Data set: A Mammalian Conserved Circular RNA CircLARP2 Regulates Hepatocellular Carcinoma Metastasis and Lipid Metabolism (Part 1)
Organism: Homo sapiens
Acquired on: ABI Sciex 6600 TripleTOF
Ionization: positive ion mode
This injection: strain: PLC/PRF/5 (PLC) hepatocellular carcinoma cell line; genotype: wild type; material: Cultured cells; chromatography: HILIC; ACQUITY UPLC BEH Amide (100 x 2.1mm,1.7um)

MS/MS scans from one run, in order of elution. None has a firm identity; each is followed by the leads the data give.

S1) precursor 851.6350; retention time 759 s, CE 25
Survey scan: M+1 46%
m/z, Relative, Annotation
184.0729, 1000, 
792.5652, 546, C44H84KNO6P+ loss of C3H9N
851.6430, 337, C47H93KN2O6P+ (precursor)
162.9554, 333, C2H5KO4P+
86.0968, 197, C5H12N+
185.0765, 123, 
668.5725, 106, 
104.1073, 23, 
124.9998, 18, 
438.0587, 15, 
414.3702, 11, 
Annotation: Tentatively the lipid SM 42:2;O2 (C47H93N2O6P, [M+K]+). Another ion of the same compound would help confirm this. Estimated probability 0.58.

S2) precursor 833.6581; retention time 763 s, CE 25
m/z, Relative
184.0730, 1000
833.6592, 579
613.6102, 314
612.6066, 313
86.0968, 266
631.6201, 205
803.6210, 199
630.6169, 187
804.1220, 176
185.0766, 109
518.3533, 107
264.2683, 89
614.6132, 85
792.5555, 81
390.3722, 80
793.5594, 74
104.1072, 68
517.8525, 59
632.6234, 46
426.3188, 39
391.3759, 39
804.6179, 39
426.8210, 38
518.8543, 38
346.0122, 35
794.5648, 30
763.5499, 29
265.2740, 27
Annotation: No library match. No confident formula. Small ions: 104.1072 C5H14NO+, 86.0968 C5H12N+.

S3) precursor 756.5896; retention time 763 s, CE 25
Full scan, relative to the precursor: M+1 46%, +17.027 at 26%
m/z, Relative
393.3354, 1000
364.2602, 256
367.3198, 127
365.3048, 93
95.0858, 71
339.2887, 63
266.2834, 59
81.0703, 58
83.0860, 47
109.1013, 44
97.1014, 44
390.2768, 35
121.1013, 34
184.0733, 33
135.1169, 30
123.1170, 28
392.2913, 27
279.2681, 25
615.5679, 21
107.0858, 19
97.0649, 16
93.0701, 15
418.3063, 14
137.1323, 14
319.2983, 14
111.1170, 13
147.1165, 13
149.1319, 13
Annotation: The ion is C43H83NO7P+.

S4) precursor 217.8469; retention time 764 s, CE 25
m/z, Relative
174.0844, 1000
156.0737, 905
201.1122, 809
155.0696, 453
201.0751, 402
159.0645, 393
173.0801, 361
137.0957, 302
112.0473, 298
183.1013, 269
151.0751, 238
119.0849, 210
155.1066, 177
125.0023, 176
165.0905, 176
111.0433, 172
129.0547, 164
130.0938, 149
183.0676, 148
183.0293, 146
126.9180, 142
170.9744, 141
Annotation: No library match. No confident formula.

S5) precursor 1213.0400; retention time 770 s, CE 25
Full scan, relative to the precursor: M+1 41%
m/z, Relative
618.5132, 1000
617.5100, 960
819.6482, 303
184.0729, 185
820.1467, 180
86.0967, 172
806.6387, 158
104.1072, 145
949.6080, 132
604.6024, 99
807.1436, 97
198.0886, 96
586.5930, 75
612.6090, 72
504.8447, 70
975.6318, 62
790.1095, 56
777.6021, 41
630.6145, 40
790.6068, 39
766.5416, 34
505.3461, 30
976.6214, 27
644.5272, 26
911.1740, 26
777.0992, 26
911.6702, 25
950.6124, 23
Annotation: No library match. No confident formula. Small ions: 104.1072 C5H14NO+, 86.0967 C5H12N+.

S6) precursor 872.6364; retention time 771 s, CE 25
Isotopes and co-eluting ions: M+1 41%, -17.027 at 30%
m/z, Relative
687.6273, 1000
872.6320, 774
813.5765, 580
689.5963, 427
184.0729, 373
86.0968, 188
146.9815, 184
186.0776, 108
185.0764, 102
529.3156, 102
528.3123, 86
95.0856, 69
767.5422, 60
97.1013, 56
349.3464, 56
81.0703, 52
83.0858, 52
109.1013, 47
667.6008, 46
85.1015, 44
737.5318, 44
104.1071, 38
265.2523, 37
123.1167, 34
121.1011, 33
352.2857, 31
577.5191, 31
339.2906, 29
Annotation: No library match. No confident formula. Small ions: 97.1013 C7H13+, 95.0856 C7H11+, 86.0968 C5H12N+, 83.0858 C6H11+, 81.0703 C6H9+.

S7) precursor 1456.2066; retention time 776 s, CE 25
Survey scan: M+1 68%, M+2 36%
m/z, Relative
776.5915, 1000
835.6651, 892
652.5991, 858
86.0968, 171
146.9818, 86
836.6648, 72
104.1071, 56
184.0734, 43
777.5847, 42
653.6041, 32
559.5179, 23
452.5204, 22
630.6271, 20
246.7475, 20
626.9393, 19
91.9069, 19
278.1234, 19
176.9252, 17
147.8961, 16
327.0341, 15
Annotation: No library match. No confident formula. Small ions: 104.1071 C5H14NO+, 86.0968 C5H12N+.

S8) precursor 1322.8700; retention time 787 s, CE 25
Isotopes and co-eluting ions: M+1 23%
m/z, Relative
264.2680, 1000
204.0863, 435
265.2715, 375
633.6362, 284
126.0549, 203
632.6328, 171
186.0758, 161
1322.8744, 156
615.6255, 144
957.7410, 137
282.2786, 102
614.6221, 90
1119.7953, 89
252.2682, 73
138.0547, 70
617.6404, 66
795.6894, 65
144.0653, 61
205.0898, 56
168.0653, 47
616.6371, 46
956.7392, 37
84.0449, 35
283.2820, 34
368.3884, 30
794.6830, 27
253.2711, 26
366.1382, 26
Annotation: Tentatively GA1 d18:1/24:0, CCCCCCCCCCCCCC=CC(O)C(COC1OC(CO)C(OC2OC(CO)C(OC3OC(CO)C(O)C(OC4OC(CO)C(O)C(O)C4O)C3NC(C)=O)C(O)C2O)C(O)C1O)NC(=O)CCCCCCCCCCCCCCCCCCCCCCC or a related isomer (C68H126N2O23, [M+H-H2O]+). What was isolated is the M+1 isotope of that ion. Estimated probability 0.50.

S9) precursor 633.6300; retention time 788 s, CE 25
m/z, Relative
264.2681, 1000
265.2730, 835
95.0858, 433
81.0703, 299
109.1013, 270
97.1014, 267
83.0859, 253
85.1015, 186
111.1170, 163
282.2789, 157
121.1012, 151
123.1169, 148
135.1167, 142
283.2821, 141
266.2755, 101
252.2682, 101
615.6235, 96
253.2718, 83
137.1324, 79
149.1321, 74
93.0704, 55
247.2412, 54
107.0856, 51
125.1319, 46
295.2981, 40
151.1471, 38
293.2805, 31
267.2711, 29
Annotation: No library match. No confident formula. Small ions: 149.1321 C11H17+, 137.1324 C10H17+, 135.1167 C10H15+, 123.1169 C9H15+, 121.1012 C9H13+, 111.1170 C8H15+, 109.1013 C8H13+, 107.0856 C8H11+, 97.1014 C7H13+, 95.0858 C7H11+, 93.0704 C7H9+, 85.1015 C6H13+, 83.0859 C6H11+, 81.0703 C6H9+. The spectrum may be mixed.

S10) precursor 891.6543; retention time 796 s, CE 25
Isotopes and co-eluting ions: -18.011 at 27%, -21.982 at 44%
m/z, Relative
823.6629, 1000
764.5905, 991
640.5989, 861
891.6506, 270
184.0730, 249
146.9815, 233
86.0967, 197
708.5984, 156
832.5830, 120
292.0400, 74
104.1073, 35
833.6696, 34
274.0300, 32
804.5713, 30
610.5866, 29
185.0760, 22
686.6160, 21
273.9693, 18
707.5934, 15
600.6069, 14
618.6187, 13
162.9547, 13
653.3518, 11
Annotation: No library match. No confident formula. Precursor loses C3H9N to 832.5830. Small ions: 86.0967 C5H12N+.

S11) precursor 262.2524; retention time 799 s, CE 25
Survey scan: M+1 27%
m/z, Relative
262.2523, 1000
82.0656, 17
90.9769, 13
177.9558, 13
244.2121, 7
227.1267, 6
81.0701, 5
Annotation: The ion is C18H32N+. This scan alone may not settle the call.

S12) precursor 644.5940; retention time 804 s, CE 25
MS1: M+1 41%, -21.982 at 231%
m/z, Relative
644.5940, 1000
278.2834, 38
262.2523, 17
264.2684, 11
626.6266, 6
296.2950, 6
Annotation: The ion is C40H79NNaO3+. Another ion of the same compound would help confirm this.

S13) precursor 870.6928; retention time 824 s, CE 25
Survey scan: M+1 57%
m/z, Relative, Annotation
184.0730, 1000, C5H15NO4P+
870.6929, 61, C50H97NO8P+ (precursor)
86.0968, 33, 
124.9999, 17, 
Annotation: Ion C50H97NO8P+, likely [M+H]+ of C50H96NO8P; structure open. Estimated probability 0.91.

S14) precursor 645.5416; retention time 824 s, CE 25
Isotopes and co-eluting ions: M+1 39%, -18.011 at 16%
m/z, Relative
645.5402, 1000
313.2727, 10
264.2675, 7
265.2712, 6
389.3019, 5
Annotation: The ion is C39H74NaO5+. This scan alone may not settle the call.

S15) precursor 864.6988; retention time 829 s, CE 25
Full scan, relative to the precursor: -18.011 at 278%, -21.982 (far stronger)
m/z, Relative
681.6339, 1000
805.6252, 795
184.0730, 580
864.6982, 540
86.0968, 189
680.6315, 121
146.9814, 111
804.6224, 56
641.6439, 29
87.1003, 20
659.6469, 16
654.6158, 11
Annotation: Lipid SM 44:2;O2 (C49H97N2O6P, [M+Na]+); chains and positions are not fixed. What was isolated is the M+1 isotope of that ion. Estimated probability 0.90.
